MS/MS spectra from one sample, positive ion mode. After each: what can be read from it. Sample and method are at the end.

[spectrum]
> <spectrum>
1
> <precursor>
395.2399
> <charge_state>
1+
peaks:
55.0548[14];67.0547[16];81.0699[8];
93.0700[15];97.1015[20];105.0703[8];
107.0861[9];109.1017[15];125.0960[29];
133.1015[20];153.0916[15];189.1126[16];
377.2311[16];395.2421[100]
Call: Tentative composition C20H36NaO6+. A better scan would help confirm this. Elutes at 4.1 min.
Peak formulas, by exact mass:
55.0548 C4H7+
67.0547 C5H7+
81.0699 C6H9+
93.0700 C7H9+
97.1015 C7H13+
105.0703 C8H9+
107.0861 C8H11+
109.1017 C8H13+
125.0960 C8H13O+
133.1015 C10H13+
153.0916 C9H13O2+
189.1126 C9H17O4+
377.2311 C20H34NaO5+
395.2421 C20H36NaO6+ precursor

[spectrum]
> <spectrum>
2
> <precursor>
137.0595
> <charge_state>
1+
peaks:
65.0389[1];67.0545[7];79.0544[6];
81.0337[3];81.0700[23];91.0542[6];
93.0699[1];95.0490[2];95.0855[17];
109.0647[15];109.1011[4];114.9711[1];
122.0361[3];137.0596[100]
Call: Likely formula C8H8O2 ([M+H]+, ion C8H9O2+). Elutes at 4.1 min.
Peak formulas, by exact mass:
67.0545 C5H7+
79.0544 C6H7+
81.0337 C5H5O+
81.0700 C6H9+
91.0542 C7H7+
93.0699 C7H9+
95.0490 C6H7O+
109.0647 C7H9O+
122.0361 C7H6O2+•
137.0596 C8H9O2+ precursor

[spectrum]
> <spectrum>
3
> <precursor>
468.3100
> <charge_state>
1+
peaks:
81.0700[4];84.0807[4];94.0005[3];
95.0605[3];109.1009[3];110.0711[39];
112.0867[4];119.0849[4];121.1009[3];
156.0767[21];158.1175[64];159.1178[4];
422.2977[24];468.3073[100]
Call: Low-mass fragments fit 158.1175 C8H16NO2+, 156.0767 C6H10N3O2+, 119.0849 C9H11+, 112.0867 C5H10N3+, 110.0711 C5H8N3+, 109.1009 C8H13+, 95.0605 C5H7N2+, 84.0807 C5H10N+, 81.0700 C6H9+. Commonly read as 110.0711 (histidine immonium), though other structures fit. No confident formula. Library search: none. Elutes at 4.1 min.

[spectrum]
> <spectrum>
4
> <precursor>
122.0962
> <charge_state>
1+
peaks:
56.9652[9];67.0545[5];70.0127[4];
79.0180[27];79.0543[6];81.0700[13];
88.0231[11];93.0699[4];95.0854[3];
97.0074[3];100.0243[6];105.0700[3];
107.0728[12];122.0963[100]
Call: Ion formula C8H12N+; adduct and structure open. Elutes at 4.1 min.

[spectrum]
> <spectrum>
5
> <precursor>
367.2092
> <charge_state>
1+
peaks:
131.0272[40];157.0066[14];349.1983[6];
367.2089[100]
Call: Tentative composition C18H32NaO6+. A better scan would help confirm this. Elutes at 4.1 min.

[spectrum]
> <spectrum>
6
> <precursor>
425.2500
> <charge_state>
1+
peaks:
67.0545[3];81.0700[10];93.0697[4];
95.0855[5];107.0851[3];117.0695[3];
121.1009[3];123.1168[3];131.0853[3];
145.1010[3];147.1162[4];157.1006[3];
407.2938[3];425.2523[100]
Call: Low-mass fragments fit 157.1006 C12H13+, 147.1162 C11H15+, 145.1010 C11H13+, 131.0853 C10H11+, 123.1168 C9H15+, 121.1009 C9H13+, 117.0695 C9H9+, 107.0851 C8H11+, 95.0855 C7H11+, 93.0697 C7H9+, 81.0700 C6H9+, 67.0545 C5H7+. Ranked ion formulas (unconfirmed): C21H38NaO7+, score 0.13. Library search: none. Elutes at 4.1 min.

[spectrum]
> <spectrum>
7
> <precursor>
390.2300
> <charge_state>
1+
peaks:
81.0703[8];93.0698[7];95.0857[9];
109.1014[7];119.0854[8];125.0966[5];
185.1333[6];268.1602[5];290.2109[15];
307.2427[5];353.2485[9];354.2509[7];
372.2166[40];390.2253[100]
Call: Low-mass fragments fit 125.0966 C8H13O+, 119.0854 C9H11+, 109.1014 C8H13+, 95.0857 C7H11+, 93.0698 C7H9+, 81.0703 C6H9+. No confident formula. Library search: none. Elutes at 4.2 min.

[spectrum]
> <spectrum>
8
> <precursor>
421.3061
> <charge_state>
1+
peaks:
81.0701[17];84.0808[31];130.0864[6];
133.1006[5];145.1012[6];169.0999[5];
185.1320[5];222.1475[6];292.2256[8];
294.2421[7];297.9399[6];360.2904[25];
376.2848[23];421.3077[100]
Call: Tentative composition C24H41N2O4+. Elutes at 4.2 min.
Peak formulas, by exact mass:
81.0701 C6H9+
84.0808 C5H10N+
130.0864 C6H12NO2+
133.1006 C10H13+
145.1012 C11H13+
185.1320 C14H17+
292.2256 C18H30NO2+
294.2421 C18H32NO2+
360.2904 C23H38NO2+
376.2848 C23H38NO3+
421.3077 C24H41N2O4+ precursor

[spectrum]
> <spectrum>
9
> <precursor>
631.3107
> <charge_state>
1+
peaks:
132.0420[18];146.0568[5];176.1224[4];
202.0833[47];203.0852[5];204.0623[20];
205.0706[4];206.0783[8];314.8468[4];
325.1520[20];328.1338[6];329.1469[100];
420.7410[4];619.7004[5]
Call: Tentative composition C33H44N4NaO7+. Elutes at 4.2 min.
Chance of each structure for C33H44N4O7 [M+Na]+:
CCC1=C(C)C(Cc2[nH]c(Cc3[nH]c(CC4NC(=O)C(C)=C4CCO)c(C)c3CCC(=O)O)c(CCC(=O)O)c2C)NC1=O 0.25
none of these 0.75
Peak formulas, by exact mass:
132.0420 C6H7NNaO+
202.0833 C10H13NNaO2+
206.0783 C9H13NNaO3+
325.1520 C17H22N2NaO3+
328.1338 C22H18NO2+
329.1469 C16H22N2NaO4+

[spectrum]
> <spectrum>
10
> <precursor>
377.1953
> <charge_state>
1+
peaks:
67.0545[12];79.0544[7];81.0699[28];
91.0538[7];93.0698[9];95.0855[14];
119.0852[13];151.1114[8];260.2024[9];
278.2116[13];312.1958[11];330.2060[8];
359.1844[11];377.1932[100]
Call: Mass differences fit H2O to 359.1844. Low-mass fragments fit 119.0852 C9H11+, 95.0855 C7H11+, 93.0698 C7H9+, 91.0538 C7H7+, 81.0699 C6H9+, 79.0544 C6H7+, 67.0545 C5H7+. Commonly read as 91.0538 (benzyl or tropylium), though other structures fit. No confident formula. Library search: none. Elutes at 4.2 min.

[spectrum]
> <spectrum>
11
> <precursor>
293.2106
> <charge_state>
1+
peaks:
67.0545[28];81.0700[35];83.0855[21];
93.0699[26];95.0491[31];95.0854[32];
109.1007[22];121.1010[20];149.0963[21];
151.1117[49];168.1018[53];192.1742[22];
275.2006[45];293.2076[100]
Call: Mass differences fit H2O to 275.2006. Low-mass fragments fit 151.1117 C10H15O+, 149.0963 C10H13O+, 121.1010 C9H13+, 109.1007 C8H13+, 95.0854 C7H11+, 95.0491 C6H7O+, 93.0699 C7H9+, 83.0855 C6H11+, 81.0700 C6H9+, 67.0545 C5H7+. No confident formula. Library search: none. Elutes at 4.2 min.

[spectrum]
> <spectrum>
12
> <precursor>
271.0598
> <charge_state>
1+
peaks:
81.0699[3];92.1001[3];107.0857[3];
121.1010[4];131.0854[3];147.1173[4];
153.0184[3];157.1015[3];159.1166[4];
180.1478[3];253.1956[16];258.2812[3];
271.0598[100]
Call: Tentative composition C15H11O5+. A better scan would help confirm this. Elutes at 4.2 min.

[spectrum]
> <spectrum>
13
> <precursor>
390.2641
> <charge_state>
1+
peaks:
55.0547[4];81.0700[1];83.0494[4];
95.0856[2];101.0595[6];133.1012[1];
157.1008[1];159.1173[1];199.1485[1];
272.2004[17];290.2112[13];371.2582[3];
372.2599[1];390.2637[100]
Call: Tentative composition C23H36NO4+. Elutes at 4.2 min.
Peak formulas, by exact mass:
55.0547 C4H7+
81.0700 C6H9+
83.0494 C5H7O+
95.0856 C7H11+
101.0595 C5H9O2+
133.1012 C10H13+
157.1008 C12H13+
159.1173 C12H15+
199.1485 C15H19+
272.2004 C18H26NO+
290.2112 C18H28NO2+
390.2637 C23H36NO4+ precursor

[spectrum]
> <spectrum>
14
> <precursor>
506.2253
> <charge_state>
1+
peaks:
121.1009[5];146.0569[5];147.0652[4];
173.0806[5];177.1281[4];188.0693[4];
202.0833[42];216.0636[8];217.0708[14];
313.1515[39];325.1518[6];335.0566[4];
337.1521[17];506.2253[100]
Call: Likely formula C26H33N3O6 ([M+Na]+, ion C26H33N3NaO6+). Elutes at 4.2 min.
Peak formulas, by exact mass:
121.1009 C9H13+
147.0652 C6H11O4+
173.0806 C8H13O4+
177.1281 C12H17O+
202.0833 C10H13NNaO2+
216.0636 C10H11NNaO3+
217.0708 C9H13O6+
313.1515 C16H22N2NaO3+
325.1518 C17H22N2NaO3+
337.1521 C18H22N2NaO3+
506.2253 C26H33N3NaO6+ precursor

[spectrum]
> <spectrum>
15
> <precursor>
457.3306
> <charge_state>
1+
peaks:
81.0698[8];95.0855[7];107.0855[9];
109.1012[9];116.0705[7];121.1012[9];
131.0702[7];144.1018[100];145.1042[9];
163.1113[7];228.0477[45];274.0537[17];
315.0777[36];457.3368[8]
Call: Ion formula C29H45O4+; adduct and structure open. A better scan would help confirm this. Much of the strong signal is not assigned to this ion. Elutes at 4.2 min.

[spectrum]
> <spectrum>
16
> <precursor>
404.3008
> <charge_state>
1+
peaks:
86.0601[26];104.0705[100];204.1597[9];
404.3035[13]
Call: A weak lead: CAR 14:0;O2, C21H41NO6, [M+H]+. A better scan would help confirm this. Elutes at 4.2 min.
Peak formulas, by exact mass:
86.0601 C4H8NO+
104.0705 C4H10NO2+
204.1597 C10H22NO3+
404.3035 C21H42NO6+ precursor

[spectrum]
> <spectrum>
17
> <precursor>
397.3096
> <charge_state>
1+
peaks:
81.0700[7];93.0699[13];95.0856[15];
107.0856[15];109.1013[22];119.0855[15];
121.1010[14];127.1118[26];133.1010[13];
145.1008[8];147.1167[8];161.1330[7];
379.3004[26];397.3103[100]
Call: Mass differences fit H2O to 379.3004. Low-mass fragments fit 161.1330 C12H17+, 147.1167 C11H15+, 145.1008 C11H13+, 133.1010 C10H13+, 127.1118 C8H15O+, 121.1010 C9H13+, 119.0855 C9H11+, 109.1013 C8H13+, 107.0856 C8H11+, 95.0856 C7H11+, 93.0699 C7H9+, 81.0700 C6H9+. No confident formula. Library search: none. Elutes at 4.2 min.

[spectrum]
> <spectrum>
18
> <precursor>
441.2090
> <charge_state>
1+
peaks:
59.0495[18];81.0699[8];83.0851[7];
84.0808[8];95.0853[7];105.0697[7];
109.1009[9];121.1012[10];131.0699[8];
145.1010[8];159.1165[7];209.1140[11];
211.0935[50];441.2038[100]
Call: Low-mass fragments fit 159.1165 C12H15+, 145.1010 C11H13+, 121.1012 C9H13+, 109.1009 C8H13+, 105.0697 C8H9+, 95.0853 C7H11+, 84.0808 C5H10N+, 83.0851 C6H11+, 81.0699 C6H9+, 59.0495 C3H7O+. Commonly read as 84.0808 (lysine or pipecolate immonium), though other structures fit. No confident formula. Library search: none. Elutes at 4.3 min.

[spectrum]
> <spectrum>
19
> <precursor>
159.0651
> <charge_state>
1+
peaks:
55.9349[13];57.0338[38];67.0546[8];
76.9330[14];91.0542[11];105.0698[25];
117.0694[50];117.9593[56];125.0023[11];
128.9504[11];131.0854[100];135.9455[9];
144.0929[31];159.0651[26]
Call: Tentative composition C7H11O4+. A better scan would help confirm this. Elutes at 4.3 min.

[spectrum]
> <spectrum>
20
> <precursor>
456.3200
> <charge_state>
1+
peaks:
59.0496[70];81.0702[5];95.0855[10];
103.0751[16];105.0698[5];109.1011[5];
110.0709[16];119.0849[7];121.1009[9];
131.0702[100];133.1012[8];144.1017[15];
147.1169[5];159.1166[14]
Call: Low-mass fragments fit 159.1166 C12H15+, 147.1169 C11H15+, 144.1017 C7H14NO2+, 133.1012 C10H13+, 131.0702 C6H11O3+, 121.1009 C9H13+, 119.0849 C9H11+, 110.0709 C5H8N3+, 109.1011 C8H13+, 105.0698 C8H9+, 103.0751 C5H11O2+, 95.0855 C7H11+, 59.0496 C3H7O+. Commonly read as 110.0709 (histidine immonium), though other structures fit. No confident formula. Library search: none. Elutes at 4.3 min.

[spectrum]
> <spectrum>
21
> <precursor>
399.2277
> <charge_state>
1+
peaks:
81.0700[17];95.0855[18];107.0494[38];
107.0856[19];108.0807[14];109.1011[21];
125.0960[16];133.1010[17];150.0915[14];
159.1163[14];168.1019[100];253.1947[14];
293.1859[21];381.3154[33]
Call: Low-mass fragments fit 159.1163 C12H15+, 150.0915 C9H12NO+, 133.1010 C10H13+, 125.0960 C8H13O+, 109.1011 C8H13+, 108.0807 C7H10N+, 107.0856 C8H11+, 107.0494 C7H7O+, 95.0855 C7H11+, 81.0700 C6H9+. No confident formula. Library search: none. Elutes at 4.3 min.

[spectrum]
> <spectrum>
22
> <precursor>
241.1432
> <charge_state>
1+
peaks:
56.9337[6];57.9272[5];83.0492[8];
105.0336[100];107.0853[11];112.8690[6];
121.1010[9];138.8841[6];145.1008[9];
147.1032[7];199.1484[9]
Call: Ion formula C13H21O4+; adduct and structure open. A better scan would help confirm this. Elutes at 4.3 min.
Chance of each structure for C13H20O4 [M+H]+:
methyl 7-(3-hydroxy-5-oxocyclopenten-1-yl)heptanoate, COC(=O)CCCCCCC1=CC(O)CC1=O 0.08
methyl 7-(2,5-dioxocyclopentyl)heptanoate, COC(=O)CCCCCCC1C(=O)CCC1=O 0.08
methyl 7-(2-methyl-5-oxo-2H-furan-4-yl)heptanoate, COC(=O)CCCCCCC1=CC(C)OC1=O 0.03
methyl 7-(4-hydroxy-5-oxocyclopenten-1-yl)heptanoate, COC(=O)CCCCCCC1=CCC(O)C1=O 0.03
none of these 0.78
Peak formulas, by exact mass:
83.0492 C5H7O+
105.0336 C7H5O+
107.0853 C8H11+
121.1010 C9H13+
145.1008 C11H13+

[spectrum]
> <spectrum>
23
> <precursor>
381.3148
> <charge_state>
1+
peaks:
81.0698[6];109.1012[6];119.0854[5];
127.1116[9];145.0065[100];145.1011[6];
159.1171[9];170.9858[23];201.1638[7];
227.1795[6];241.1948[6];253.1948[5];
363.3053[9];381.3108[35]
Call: Ion formula C27H41O+; adduct and structure open. Much of the strong signal is not assigned to this ion. Elutes at 4.4 min.

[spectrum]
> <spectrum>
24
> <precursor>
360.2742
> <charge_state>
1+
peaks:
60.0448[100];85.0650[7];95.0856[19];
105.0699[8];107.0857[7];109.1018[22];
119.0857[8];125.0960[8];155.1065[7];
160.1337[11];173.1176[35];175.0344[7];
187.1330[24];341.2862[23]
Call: Likely formula C19H37NO5 ([M+H]+, ion C19H38NO5+). Elutes at 4.4 min.
Peak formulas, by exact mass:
60.0448 C2H6NO+
85.0650 C5H9O+
95.0856 C7H11+
105.0699 C8H9+
107.0857 C8H11+
109.1018 C8H13+
119.0857 C9H11+
125.0960 C8H13O+
155.1065 C9H15O2+
160.1337 C8H18NO2+
173.1176 C9H17O3+
187.1330 C10H19O3+

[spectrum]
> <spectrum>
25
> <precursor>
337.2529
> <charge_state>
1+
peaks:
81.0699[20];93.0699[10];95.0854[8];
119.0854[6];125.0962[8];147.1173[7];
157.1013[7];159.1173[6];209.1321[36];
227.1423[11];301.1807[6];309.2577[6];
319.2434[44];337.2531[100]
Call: Tentative composition C24H33O+. Elutes at 4.4 min.
Peak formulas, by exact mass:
81.0699 C6H9+
93.0699 C7H9+
95.0854 C7H11+
119.0854 C9H11+
125.0962 C8H13O+
147.1173 C11H15+
157.1013 C12H13+
159.1173 C12H15+
209.1321 C16H17+
227.1423 C16H19O+
309.2577 C23H33+
337.2531 C24H33O+ precursor

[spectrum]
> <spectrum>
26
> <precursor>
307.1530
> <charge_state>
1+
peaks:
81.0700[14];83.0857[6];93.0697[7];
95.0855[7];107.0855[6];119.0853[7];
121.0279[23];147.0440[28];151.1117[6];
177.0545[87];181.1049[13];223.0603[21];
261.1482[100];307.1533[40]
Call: Ion formula C17H23O5+; adduct and structure open. A better scan would help confirm this. Elutes at 4.4 min.
Peak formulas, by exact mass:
81.0700 C6H9+
83.0857 C6H11+
93.0697 C7H9+
95.0855 C7H11+
107.0855 C8H11+
119.0853 C9H11+
121.0279 C7H5O2+
147.0440 C9H7O2+
151.1117 C10H15O+
177.0545 C10H9O3+
223.0603 C11H11O5+
261.1482 C16H21O3+
307.1533 C17H23O5+ precursor

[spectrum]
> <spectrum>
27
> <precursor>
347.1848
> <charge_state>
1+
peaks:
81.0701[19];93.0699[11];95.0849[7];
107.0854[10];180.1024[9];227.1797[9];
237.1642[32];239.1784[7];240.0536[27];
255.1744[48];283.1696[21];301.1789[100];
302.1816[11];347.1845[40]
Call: Likely formula C20H26O5 ([M+H]+, ion C20H27O5+). Class: Prenol lipids. Elutes at 4.4 min.
Chance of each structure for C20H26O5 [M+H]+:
Gibberellin A44, C=C1CC23CC1(O)CCC2C12CCCC(C)(C(=O)OC1)C2C3C(=O)O 0.15
Gibberellin A37, C=C1CC23CC1CCC2C12CCC(O)C(C)(C(=O)OC1)C2C3C(=O)O 0.09
Gibberellin A24, C=C1CC23CC1CCC2C1(C=O)CCCC(C)(C(=O)O)C1C3C(=O)O 0.06
C=C1CC23CC1(O)CCC2C12CCCC(C)(COC1=O)C2C3C(=O)O 0.04
C=C1CC23CC1CC(O)C2C12CCCC(C)(C(=O)OC1)C2C3C(=O)O 0.04
none of these 0.62
Peak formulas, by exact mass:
81.0701 C6H9+
93.0699 C7H9+
95.0849 C7H11+
107.0854 C8H11+
227.1797 C17H23+
237.1642 C18H21+
239.1784 C18H23+
255.1744 C18H23O+
283.1696 C19H23O2+
301.1789 C19H25O3+
347.1845 C20H27O5+ precursor

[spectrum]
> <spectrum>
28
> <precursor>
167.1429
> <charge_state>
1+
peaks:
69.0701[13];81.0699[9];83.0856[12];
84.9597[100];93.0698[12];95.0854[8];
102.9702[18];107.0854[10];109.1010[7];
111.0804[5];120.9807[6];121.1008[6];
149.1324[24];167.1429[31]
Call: Ion formula C11H19O+; adduct and structure open. Much of the strong signal is not assigned to this ion. Elutes at 4.4 min.

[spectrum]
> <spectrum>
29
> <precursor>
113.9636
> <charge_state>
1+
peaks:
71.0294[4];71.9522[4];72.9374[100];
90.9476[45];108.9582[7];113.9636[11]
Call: Reads as iron adduct ion (FeC2H4NO+). Elutes at 4.5 min.

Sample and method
Sample origin: Mus musculus
Mass spectrometer: Q Exactive
Study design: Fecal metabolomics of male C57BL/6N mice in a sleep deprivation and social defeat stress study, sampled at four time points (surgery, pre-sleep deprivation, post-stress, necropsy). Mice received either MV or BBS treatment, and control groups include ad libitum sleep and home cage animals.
Treatment: MV
Latitude and longitude as deposited: 42.06 N, 87.67 W
Sleep: ad libitum
Extract: methanol-water (1:1)
Material: stool
Time: surgery
Method: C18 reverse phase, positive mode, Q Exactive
Strain: C57BL/6N
Dataset: ONR Primary - Stool
Accession: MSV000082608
